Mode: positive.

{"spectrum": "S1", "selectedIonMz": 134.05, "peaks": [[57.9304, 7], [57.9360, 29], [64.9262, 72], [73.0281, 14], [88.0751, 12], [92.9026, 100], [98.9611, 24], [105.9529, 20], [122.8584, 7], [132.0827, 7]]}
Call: Likely inorganic or metal-containing ion. Elutes at 18.4 min.

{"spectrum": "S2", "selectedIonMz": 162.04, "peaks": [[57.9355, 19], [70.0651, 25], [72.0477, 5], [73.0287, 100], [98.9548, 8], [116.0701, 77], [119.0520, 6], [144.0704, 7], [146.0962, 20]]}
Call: By mass alone: 73.0287 C3H5O2+. Elutes at 18.4 min.

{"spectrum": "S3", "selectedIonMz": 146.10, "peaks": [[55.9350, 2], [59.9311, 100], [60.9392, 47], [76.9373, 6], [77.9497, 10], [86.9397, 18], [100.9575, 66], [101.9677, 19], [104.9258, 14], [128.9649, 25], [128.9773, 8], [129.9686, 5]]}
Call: Likely inorganic or metal-containing ion. Elutes at 18.5 min.

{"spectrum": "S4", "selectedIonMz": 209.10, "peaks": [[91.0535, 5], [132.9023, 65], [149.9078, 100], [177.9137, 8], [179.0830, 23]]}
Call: Likely inorganic or metal-containing ion. This scan alone may not settle the call. Elutes at 18.4 min.

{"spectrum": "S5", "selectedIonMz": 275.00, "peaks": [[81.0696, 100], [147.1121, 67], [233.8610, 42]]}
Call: Likely inorganic or metal-containing ion. This scan alone may not settle the call. Elutes at 18.4 min.

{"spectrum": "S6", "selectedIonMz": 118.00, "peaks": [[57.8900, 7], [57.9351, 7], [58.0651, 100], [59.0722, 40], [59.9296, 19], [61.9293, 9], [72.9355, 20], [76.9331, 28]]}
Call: Likely inorganic or metal-containing ion. This scan alone may not settle the call. Elutes at 18.4 min.

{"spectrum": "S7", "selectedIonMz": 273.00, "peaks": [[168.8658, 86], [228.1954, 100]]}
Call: Likely inorganic or metal-containing ion. This scan alone may not settle the call. Elutes at 18.4 min.

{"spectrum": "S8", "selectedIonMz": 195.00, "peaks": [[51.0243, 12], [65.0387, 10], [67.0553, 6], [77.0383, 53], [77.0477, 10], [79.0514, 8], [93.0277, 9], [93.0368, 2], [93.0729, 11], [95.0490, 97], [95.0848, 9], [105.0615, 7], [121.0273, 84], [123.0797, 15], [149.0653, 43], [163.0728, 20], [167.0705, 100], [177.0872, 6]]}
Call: Unassigned. Elutes at 18.4 min.

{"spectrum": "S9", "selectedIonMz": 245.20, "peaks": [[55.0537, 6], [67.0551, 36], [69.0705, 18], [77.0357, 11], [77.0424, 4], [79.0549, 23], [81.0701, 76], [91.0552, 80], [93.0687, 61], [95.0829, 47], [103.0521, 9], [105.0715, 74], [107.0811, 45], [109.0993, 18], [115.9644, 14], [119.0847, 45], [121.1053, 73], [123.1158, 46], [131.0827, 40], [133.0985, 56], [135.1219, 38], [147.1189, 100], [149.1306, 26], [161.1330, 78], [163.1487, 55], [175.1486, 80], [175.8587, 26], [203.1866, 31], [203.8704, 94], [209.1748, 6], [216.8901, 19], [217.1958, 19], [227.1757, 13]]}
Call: Likely inorganic or metal-containing ion. This scan alone may not settle the call. Elutes at 18.4 min.

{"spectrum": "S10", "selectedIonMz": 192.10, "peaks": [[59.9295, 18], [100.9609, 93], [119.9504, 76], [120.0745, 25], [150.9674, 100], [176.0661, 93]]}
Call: Likely inorganic or metal-containing ion. This scan alone may not settle the call. Elutes at 18.4 min.

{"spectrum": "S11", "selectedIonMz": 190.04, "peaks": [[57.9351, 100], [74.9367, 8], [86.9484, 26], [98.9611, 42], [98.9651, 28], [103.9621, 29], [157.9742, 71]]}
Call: Likely inorganic or metal-containing ion. This scan alone may not settle the call. Elutes at 18.4 min.

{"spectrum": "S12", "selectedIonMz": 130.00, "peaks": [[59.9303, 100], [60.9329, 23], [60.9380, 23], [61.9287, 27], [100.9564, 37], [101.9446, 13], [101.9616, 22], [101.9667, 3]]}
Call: Likely inorganic or metal-containing ion. Elutes at 18.4 min.

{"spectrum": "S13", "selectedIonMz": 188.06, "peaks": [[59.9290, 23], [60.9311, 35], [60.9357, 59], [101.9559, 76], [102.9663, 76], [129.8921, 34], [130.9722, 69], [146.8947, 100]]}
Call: Likely inorganic or metal-containing ion. Elutes at 18.4 min.

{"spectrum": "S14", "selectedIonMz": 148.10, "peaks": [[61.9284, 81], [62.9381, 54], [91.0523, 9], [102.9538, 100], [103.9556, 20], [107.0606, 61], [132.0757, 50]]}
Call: Likely inorganic or metal-containing ion. This scan alone may not settle the call. Elutes at 18.4 min.

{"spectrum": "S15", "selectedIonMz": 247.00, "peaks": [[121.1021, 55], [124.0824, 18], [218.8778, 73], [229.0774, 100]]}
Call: Likely inorganic or metal-containing ion. This scan alone may not settle the call. Elutes at 18.4 min.

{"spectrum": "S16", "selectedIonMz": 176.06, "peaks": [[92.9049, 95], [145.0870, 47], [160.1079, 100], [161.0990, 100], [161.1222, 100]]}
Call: Likely inorganic or metal-containing ion. This scan alone may not settle the call. Elutes at 18.4 min.

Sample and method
Sample origin: Mus musculus
Instrument: ABI Sciex 5600 TripleTOF
This injection: treatment: none (chow diet); material: serum; genotype: Ahr heterozygous (Ahr+/-); chromatography: Reversed phase; ACQUITY UPLC BEH C18 (100 x 2.1mm,1.7um)
Title: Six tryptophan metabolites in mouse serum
